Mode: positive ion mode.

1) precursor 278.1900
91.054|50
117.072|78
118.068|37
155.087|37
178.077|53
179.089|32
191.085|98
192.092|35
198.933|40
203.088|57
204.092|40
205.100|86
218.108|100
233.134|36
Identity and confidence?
Ion formula C20H24N+; adduct and structure open. tR 2.3 min.

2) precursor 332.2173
84.081|14 C5H10N+
86.097|16 C5H12N+
101.071|22 C4H9N2O+
116.073|15
120.082|18 C8H10N+
121.085|14 C5H13O3+
128.107|24 C7H14NO+
129.105|23
155.118|16 C8H15N2O+ loss of C7H15NO4
173.129|100 C8H17N2O2+ loss of C7H13NO3
174.132|14
187.144|30 C9H19N2O2+ loss of C6H11NO3
195.107|12
204.101|17 C12H14NO2+ loss of C3H16N2O3
Which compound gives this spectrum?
C15H30N3O5+; most likely C15H29N3O5 as [M+H]+. No structure assigned. This scan alone may not settle the call. Estimated probability 0.90. tR 2.3 min.
Candidates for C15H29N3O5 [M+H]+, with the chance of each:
  Thr-Val-Ile, CCC(C)C(NC(=O)C(NC(=O)C(N)C(C)O)C(C)C)C(=O)O (17%)
  Thr-Val-Leu, CC(C)CC(NC(=O)C(NC(=O)C(N)C(C)O)C(C)C)C(=O)O (16%)
  something else (67%)

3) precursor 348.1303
86.096|17 C5H12N+
107.048|13
110.071|12 C5H8N3+
132.045|87 C8H6NO+
137.047|16
173.131|25
206.118|41 C12H16NO2+ loss of C3H2N4O3
207.119|13
216.115|18
244.109|37 C13H14N3O2+ loss of C2H4N2O3
248.141|15 C13H18N3O2+ loss of C2N2O3
330.120|100 C15H16N5O4+ loss of H2O
331.120|18
348.129|51 C15H18N5O5+ precursor
What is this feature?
Ion formula probably C15H18N5O5+. This ion alone may not settle the call. Estimated probability 0.55. tR 2.4 min.

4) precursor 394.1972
86.095|17 C5H12N+
110.071|11 C5H8N3+
116.071|15 C5H10NO2+
120.081|100 C8H10N+
121.085|11
136.077|54 C8H10NO+
146.059|11 C9H8NO+
187.145|50 C9H19N2O2+
190.087|10 C11H12NO2+
198.093|17 C13H12NO+ loss of C6H16N2O5
234.112|12 C13H16NO3+ loss of C6H12N2O3
249.133|11 C11H21O6+ loss of C8H7N3
249.163|19
281.113|11 C13H17N2O5+ loss of C6H11NO
Which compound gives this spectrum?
Ion formula probably C19H28N3O6+. Estimated probability 0.59. tR 2.5 min.
Candidates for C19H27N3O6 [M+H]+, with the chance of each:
  Phe-Asp-Ile, CCC(C)C(NC(=O)C(CC(=O)O)NC(=O)C(N)Cc1ccccc1)C(=O)O (8%)
  Phe-Ile-Asp, CCC(C)C(NC(=O)C(N)Cc1ccccc1)C(=O)NC(CC(=O)O)C(=O)O (7%)
  Phe-Leu-Asp, CC(C)CC(NC(=O)C(N)Cc1ccccc1)C(=O)NC(CC(=O)O)C(=O)O (6%)
  Leu-Phe-Asp, CC(C)CC(N)C(=O)NC(Cc1ccccc1)C(=O)NC(CC(=O)O)C(=O)O (6%)
  Phe-Asp-Leu, CC(C)CC(NC(=O)C(CC(=O)O)NC(=O)C(N)Cc1ccccc1)C(=O)O (4%)
  something else (69%)

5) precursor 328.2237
86.096|49 C5H12N+
110.073|52
112.086|31 C5H10N3+
116.070|100 C5H10NO2+
129.101|30
132.048|21
155.116|28
183.149|27 C10H19N2O+ loss of C6H11NO3
185.166|50 C10H21N2O+ loss of C6H9NO3
187.144|30 C9H19N2O2+ loss of C7H11NO2
208.026|26
242.182|21
244.109|33
312.015|42
Which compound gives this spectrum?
C16H30N3O4+; most likely C16H29N3O4 as [M+H]+. No structure assigned. This scan alone may not settle the call. Estimated probability 0.71. tR 2.5 min.
Candidates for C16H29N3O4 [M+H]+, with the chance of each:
  Ile-Val-Pro, CCC(C)C(N)C(=O)NC(C(=O)N1CCCC1C(=O)O)C(C)C (10%)
  Val-Ile-Pro, CCC(C)C(NC(=O)C(N)C(C)C)C(=O)N1CCCC1C(=O)O (9%)
  Leu-Val-Pro, CC(C)CC(N)C(=O)NC(C(=O)N1CCCC1C(=O)O)C(C)C (9%)
  Val-Leu-Pro, CC(C)CC(NC(=O)C(N)C(C)C)C(=O)N1CCCC1C(=O)O (6%)
  something else (66%)

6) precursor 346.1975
124.041|31
127.087|53 C6H11N2O+
129.104|42 C6H13N2O+
141.102|30 C7H13N2O+
156.103|33 C8H14NO2+ loss of C7H14N2O4
167.084|27
169.099|26
183.113|31 C9H15N2O2+ loss of C6H13NO4
186.123|37 C8H16N3O2+ loss of C7H12O4
187.109|100 C8H15N2O3+ loss of C7H13NO3
201.124|93 C9H17N2O3+ loss of C6H11NO3
212.091|33 C10H14NO4+ loss of C5H14N2O2
229.117|46 C10H17N2O4+ loss of C5H11NO2
269.076|28
Identity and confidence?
C15H28N3O6+; most likely C15H27N3O6 as [M+H]+. No structure assigned. This scan alone may not settle the call. Estimated probability 0.93. tR 2.5 min.
Candidates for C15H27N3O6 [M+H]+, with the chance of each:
  Asp-Ile-Val, CCC(C)C(NC(=O)C(N)CC(=O)O)C(=O)NC(C(=O)O)C(C)C (13%)
  Asp-Leu-Val, CC(C)CC(NC(=O)C(N)CC(=O)O)C(=O)NC(C(=O)O)C(C)C (11%)
  something else (76%)

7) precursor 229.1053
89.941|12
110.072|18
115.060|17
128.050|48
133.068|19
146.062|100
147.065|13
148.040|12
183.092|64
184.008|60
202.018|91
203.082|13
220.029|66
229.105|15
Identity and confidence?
Likely calcium adduct ion: CaC9H21N2S+. Estimated probability 0.55. tR 2.5 min.

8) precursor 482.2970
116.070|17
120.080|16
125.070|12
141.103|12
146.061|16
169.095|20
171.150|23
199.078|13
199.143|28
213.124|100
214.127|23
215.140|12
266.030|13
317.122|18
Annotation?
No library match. No confident formula. Small ions: 116.070 C5H10NO2+. tR 2.5 min.

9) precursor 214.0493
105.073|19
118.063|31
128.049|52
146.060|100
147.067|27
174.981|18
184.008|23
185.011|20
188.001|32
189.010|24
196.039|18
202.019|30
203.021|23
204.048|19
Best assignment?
Ion formula C10H9NNaO3+; adduct and structure open. This ion alone may not settle the call. Much of the strong signal is not assigned to this ion. tR 2.6 min.

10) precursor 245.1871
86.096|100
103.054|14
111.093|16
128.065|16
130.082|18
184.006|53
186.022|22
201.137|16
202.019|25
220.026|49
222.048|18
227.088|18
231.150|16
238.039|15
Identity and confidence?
Ion formula probably C12H25N2O3+. This scan alone may not settle the call. Much of the strong signal is not assigned to this ion. tR 2.6 min.

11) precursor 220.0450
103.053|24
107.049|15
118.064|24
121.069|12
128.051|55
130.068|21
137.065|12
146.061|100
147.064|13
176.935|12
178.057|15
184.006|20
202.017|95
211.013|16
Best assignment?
Ion formula probably C11H10NO2S+. This scan alone may not settle the call. tR 2.6 min.

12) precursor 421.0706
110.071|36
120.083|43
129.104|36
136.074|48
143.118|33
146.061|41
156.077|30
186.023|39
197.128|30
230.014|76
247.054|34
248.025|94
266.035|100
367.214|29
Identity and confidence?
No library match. No confident formula. tR 2.6 min.

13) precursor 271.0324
92.050|54 C6H6N+ (piece *c1ccc(N)cc1)
95.086|15 C7H11+ loss of C2N4O2S2
105.070|21
108.045|100 C6H6NO+ loss of C3H5N3OS2
116.026|15
119.086|22
133.101|33
135.079|16
145.099|19
151.111|18
156.011|42 C6H6NO2S+ (piece *S(=O)(=O)c1ccc(N)cc1)
184.006|20
238.040|17
248.025|18
What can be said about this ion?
[M+H]+ of C9H10N4O2S2, probably sulfamethizole, Cc1nnc(NS(=O)(=O)c2ccc(N)cc2)s1. Class: Benzene and substituted derivatives. Estimated probability 0.76. tR 2.6 min.
Candidates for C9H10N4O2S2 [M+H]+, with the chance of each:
  sulfamethizole, Cc1nnc(NS(=O)(=O)c2ccc(N)cc2)s1 (76%)
  Cc1nsc(NS(=O)(=O)c2ccc(N)cc2)n1 (3%)
  something else (21%)

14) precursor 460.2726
110.071|31 C5H8N3+
120.081|28 C8H10N+
147.077|23 C5H11N2O3+
150.092|27 C9H12NO+
156.010|23
168.101|23
173.093|26 C7H13N2O3+
173.129|47 C8H17N2O2+
186.113|100 C9H16NO3+
204.122|45 C9H18NO4+
215.138|23
263.175|59 C15H23N2O2+ loss of C5H15N3O5
271.032|24
299.191|25 C10H27N4O6+ loss of C10H11NO
Annotation?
Ion formula probably C20H38N5O7+. This scan alone may not settle the call. Estimated probability 0.72. tR 2.7 min.

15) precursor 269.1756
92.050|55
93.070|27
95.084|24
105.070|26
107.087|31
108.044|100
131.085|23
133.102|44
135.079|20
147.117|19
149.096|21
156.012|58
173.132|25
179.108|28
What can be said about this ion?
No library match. No confident formula. Small ions: 133.102 C10H13+, 107.087 C8H11+, 105.070 C8H9+, 93.070 C7H9+, 92.050 C6H6N+. tR 2.7 min.

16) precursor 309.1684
84.082|26 C5H10N+
86.097|20 C5H12N+
103.054|22 C8H7+
105.070|28 C8H9+
120.080|29 C8H10N+ loss of C4H15NO7
123.042|19 C2H7N2O4+ loss of C10H18O3
129.104|21
130.065|32 C9H8N+ loss of C3H17NO7
132.081|100 C9H10N+ loss of C3H15NO7
146.059|18 C9H8NO+ loss of C3H17NO6
156.087|21
181.059|18
209.095|21
220.031|18
Identity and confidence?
Ion formula probably C12H25N2O7+. The call may need more than this one scan. Estimated probability 0.73. tR 2.7 min.
Candidates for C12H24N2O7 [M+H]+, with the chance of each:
  fructosyl-lysine, NC(CCCCNCC(=O)C(O)C(O)C(O)CO)C(=O)O (41%)
  something else (59%)

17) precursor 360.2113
86.095|41 C5H12N+
102.056|100 C4H8NO2+
116.071|72 C5H10NO2+
120.081|70 C8H10N+
132.100|63
146.058|49
169.135|78 C9H17N2O+ loss of C7H13NO5
183.111|42
183.138|37 C11H19O2+ loss of C5H11N3O4
197.131|61 C15H17+ loss of CH13N3O6
201.124|38 C9H17N2O3+ loss of C7H13NO3
221.103|42 C9H17O6+ loss of C7H13N3
229.118|47 C10H17N2O4+ loss of C6H13NO2
243.133|36 C11H19N2O4+ loss of C5H11NO2
Identity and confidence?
C16H30N3O6+; most likely C16H29N3O6 as [M+H]+. No structure assigned. This scan alone may not settle the call. Estimated probability 0.86. tR 2.7 min.

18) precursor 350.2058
86.095|23
110.071|20 C5H8N3+
116.071|25 C5H10NO2+
120.082|100 C8H10N+
123.044|21 C7H7O2+
129.102|15 C6H13N2O+
136.043|14
143.083|27
146.061|20 C9H8NO+
162.091|20
163.093|19
179.078|19
207.115|64
283.073|16
Identity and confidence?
Ion formula probably C16H29N3NaO4+. This ion alone may not settle the call. Estimated probability 0.79. tR 2.7 min.

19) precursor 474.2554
86.097|32 C5H12N+
110.071|28 C5H8N3+
129.102|68 C6H13N2O+
141.065|33 C6H9N2O2+
141.102|30 C7H13N2O+
159.078|60 C6H11N2O3+
187.072|100 C7H11N2O4+
187.144|62 C9H19N2O2+
200.138|31 C9H18N3O2+
201.123|30 C9H17N2O3+
215.139|76 C10H19N2O3+
228.134|32 C10H18N3O3+
243.136|35
244.094|62 C9H14N3O5+
Identity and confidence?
Ion formula probably C25H36N3O6+. This scan alone may not settle the call. Estimated probability 0.71. tR 2.7 min.

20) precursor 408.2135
84.080|15 C5H10N+
86.097|22 C5H12N+
110.070|22
120.081|100 C8H10N+
121.084|21
129.101|16 C6H13N2O+
136.077|14 C8H10NO+
148.059|19
191.117|15 C11H15N2O+
233.165|36 C14H21N2O+ loss of C6H9NO5
234.171|15
244.056|16 C8H10N3O6+ loss of C12H20
295.128|21 C14H19N2O5+ loss of C6H11NO
406.107|21
What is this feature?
C20H30N3O6+; most likely C20H29N3O6 as [M+H]+. No structure assigned. This scan alone may not settle the call. Estimated probability 0.75. tR 2.7 min.
Candidates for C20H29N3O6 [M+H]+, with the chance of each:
  Phe-Ile-Glu, CCC(C)C(NC(=O)C(N)Cc1ccccc1)C(=O)NC(CCC(=O)O)C(=O)O (15%)
  Phe-Glu-Ile, CCC(C)C(NC(=O)C(CCC(=O)O)NC(=O)C(N)Cc1ccccc1)C(=O)O (7%)
  Phe-Leu-Glu, CC(C)CC(NC(=O)C(N)Cc1ccccc1)C(=O)NC(CCC(=O)O)C(=O)O (7%)
  Ile-Phe-Glu, CCC(C)C(N)C(=O)NC(Cc1ccccc1)C(=O)NC(CCC(=O)O)C(=O)O (3%)
  something else (68%)

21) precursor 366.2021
86.096|6 C5H12N+
101.069|11
110.069|7
111.072|7
119.049|9 C8H7O+
120.079|16
128.106|9 C7H14NO+
129.102|13 C6H13N2O+
130.065|6 C9H8N+
136.076|100 C8H10NO+
167.079|6
173.129|47 C8H17N2O2+ loss of C10H11NO3
207.113|21 C11H15N2O2+ loss of C7H13NO3
221.128|11 C12H17N2O2+ loss of C6H11NO3
Best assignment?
C18H28N3O5+; most likely C18H27N3O5 as [M+H]+. No structure assigned. Estimated probability 0.94. tR 2.8 min.
Candidates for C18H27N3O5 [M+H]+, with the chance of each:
  Ala-Tyr-Leu, CC(C)CC(NC(=O)C(Cc1ccc(O)cc1)NC(=O)C(C)N)C(=O)O (5%)
  Ala-Tyr-Ile, CCC(C)C(NC(=O)C(Cc1ccc(O)cc1)NC(=O)C(C)N)C(=O)O (4%)
  Tyr-Ala-Leu, CC(C)CC(NC(=O)C(C)NC(=O)C(N)Cc1ccc(O)cc1)C(=O)O (4%)
  something else (87%)

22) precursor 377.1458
120.079|15
130.065|8 C9H8N+
137.059|19 C8H9O2+
159.090|12
170.064|11
172.087|22 C10H10N3+
198.068|10
200.085|14
200.128|22
216.076|21 C11H10N3O2+ loss of C6H11NO4
243.088|100
244.089|19
359.131|11
377.147|27 C17H21N4O6+ precursor
What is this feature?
Tentatively Riboflavin, Cc1cc2nc3c(=O)[nH]c(=O)nc-3n(CC(O)C(O)C(O)CO)c2cc1C (C17H20N4O6, [M+H]+). Class: Pteridines and derivatives. Estimated probability 0.65. tR 2.8 min.
Candidates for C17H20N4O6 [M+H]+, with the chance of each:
  Riboflavin, Cc1cc2nc3c(=O)[nH]c(=O)nc-3n(CC(O)C(O)C(O)CO)c2cc1C (65%)
  Cc1cc2nc(-c3nnco3)c(=O)n(CC(O)C(O)C(O)CO)c2cc1C (7%)
  Cc1cc2nc3[nH]c(=O)n(CC(O)C(O)C(O)CO)c(=O)c3nc2cc1C (6%)
  Cc1cccc2c1nc1c(=O)n(C)c(=O)nc-1n2CC(O)C(O)C(O)CO (5%)
  something else (17%)

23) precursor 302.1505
84.079|7
114.054|14 C5H8NO2+ loss of C11H12N2O
115.055|9 C9H7+ loss of C7H13N3O3
129.104|7
130.065|21 C9H8N+ loss of C7H12N2O3
132.080|55 C9H10N+ loss of C7H10N2O3
142.064|19 C10H8N+ loss of C6H12N2O3
142.122|7 C8H16NO+ loss of C8H4N2O2
144.081|12 C10H10N+ loss of C6H10N2O3
159.093|100 C10H11N2+ loss of C6H9NO3
160.094|9
170.061|23 C11H8NO+ loss of C5H12N2O2
238.998|9
285.123|10 C16H17N2O3+ loss of NH3
Identity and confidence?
Likely trp-pro, NC(Cc1c[nH]c2ccccc12)C(=O)N1CCCC1C(=O)O or a close isomer (C16H19N3O3, [M+H]+). Class: Carboxylic acids and derivatives. Estimated probability 0.80. tR 2.8 min.
Candidates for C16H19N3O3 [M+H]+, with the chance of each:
  trp-pro, NC(Cc1c[nH]c2ccccc12)C(=O)N1CCCC1C(=O)O (80%)
  something else (20%)

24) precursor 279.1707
86.096|37 C5H12N+ loss of C10H11NO3
91.054|27 C7H7+ loss of C8H16N2O3
103.055|26 C8H7+ loss of C7H16N2O3
105.070|22 C8H9+ loss of C7H14N2O3
107.049|38 C7H7O+ loss of C8H16N2O2
114.091|69 C6H12NO+ loss of C9H11NO2
115.056|17 C9H7+ loss of C6H16N2O3
120.081|99 C8H10N+ loss of C7H13NO3
121.064|100 C8H9O+ loss of C7H14N2O2
149.061|24 C9H9O2+ loss of C6H14N2O
191.087|29
218.109|33
220.134|18 C13H18NO2+ loss of C2H5NO
233.133|26
What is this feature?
C15H23N2O3+; most likely C15H22N2O3 as [M+H]+. No structure assigned. This scan alone may not settle the call. Estimated probability 0.78. tR 2.8 min.

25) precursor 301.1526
86.097|26 C5H12N+
107.049|10 C7H7O+ loss of C8H15N2NaO2
110.071|8
114.055|8 C5H8NO2+ loss of C10H14NNaO
117.058|8
130.064|19
132.081|38 C9H10N+ loss of C6H12NNaO3
142.066|8 C10H8N+ loss of C5H14NNaO3
143.117|36 C7H15N2O+ loss of C8H7NaO2
159.093|46 C10H11N2+ loss of C5H11NaO3
160.095|8
170.060|11
239.001|10
301.152|100 C15H22N2NaO3+ precursor
Identity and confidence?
C15H22N2NaO3+; most likely C15H22N2O3 as [M+Na]+. No structure assigned. This ion alone may not settle the call. Estimated probability 0.76. tR 2.8 min.

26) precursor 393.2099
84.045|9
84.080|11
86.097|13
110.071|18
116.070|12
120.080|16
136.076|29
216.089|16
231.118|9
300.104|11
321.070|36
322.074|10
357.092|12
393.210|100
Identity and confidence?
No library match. No confident formula. Small ions: 116.070 C5H10NO2+, 86.097 C5H12N+, 84.080 C5H10N+, 84.045 C4H6NO+. tR 2.9 min.

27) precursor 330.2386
86.096|27 C5H12N+
87.100|14
107.049|13 C7H7O+
110.072|22 C5H8N3+
128.106|18 C7H14NO+
129.103|12 C6H13N2O+
132.103|13 C6H14NO2+ loss of C10H18N2O2
149.061|13 C9H9O2+ loss of C7H23N3O2
171.150|58 C9H19N2O+ loss of C7H13NO3
173.129|100 C8H17N2O2+ loss of C8H15NO2
199.143|21 C10H19N2O2+ loss of C6H13NO2
201.121|13
225.090|15
231.169|16 C11H23N2O3+ loss of C5H9NO
Best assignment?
C16H32N3O4+; most likely C16H31N3O4 as [M+H]+. No structure assigned. This scan alone may not settle the call. Estimated probability 0.91. tR 2.9 min.

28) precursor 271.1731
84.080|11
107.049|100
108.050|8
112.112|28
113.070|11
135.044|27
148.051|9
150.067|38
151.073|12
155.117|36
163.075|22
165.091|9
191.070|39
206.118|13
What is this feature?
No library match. No confident formula. Small ions: 112.112 C7H14N+, 84.080 C5H10N+. tR 2.9 min.

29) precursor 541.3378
112.112|19 C7H14N+
129.139|19 C7H17N2+
151.076|7 C9H11O2+
191.071|100 C11H11O3+
192.075|10
206.118|6 C12H16NO2+
244.130|9 C10H18N3O4+
247.146|6 C14H19N2O2+
248.129|18 C14H18NO3+
303.172|10 C17H23N2O3+
319.202|9 C18H27N2O3+
362.242|9 C20H32N3O3+ loss of C10H13NO2
377.254|26 C20H33N4O3+ loss of C10H12O2
541.337|72 C30H45N4O5+ precursor
What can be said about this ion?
C30H45N4O5+; most likely C30H44N4O5 as [M+H]+. No structure assigned. Estimated probability 0.87. tR 2.9 min.

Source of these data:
Organism or sample type: Mus musculus
Instrument: maXis
Study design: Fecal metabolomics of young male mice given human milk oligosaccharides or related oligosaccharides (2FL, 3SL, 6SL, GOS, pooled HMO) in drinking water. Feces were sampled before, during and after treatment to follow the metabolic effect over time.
Run details: treatment: pHMO in drinking water; treatment stage: Treatment; method: C18 reverse phase, positive ESI LC-MS/MS; time: day of treatment: d3; material: feces
Tags: Metabolomics
